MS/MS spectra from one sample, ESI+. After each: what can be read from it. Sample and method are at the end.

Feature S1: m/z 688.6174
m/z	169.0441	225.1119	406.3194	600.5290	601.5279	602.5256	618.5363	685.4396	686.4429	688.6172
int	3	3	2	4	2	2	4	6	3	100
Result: Reads as inorganic or metal-containing ion. This scan alone may not settle the call. Estimated probability 0.55. It comes off at 446 s.

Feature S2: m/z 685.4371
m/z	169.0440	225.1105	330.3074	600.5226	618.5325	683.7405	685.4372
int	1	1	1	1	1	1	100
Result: Ion formula probably C42H63NaO4P+. This ion alone may not settle the call. It comes off at 480 s.

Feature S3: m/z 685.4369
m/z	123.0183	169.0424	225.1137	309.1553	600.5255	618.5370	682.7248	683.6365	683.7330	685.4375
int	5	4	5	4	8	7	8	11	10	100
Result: Ion formula C42H63NaO4P+; adduct and structure open. This ion alone may not settle the call. It comes off at 513 s.

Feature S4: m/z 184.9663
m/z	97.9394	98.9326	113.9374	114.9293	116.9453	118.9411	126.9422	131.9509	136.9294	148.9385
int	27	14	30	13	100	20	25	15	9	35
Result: Reads as inorganic or metal-containing ion. Estimated probability 0.80. It comes off at 593 s.

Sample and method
MS platform: impact HD
Run type: pooled QC
Title: Moorena bouillonii extracts
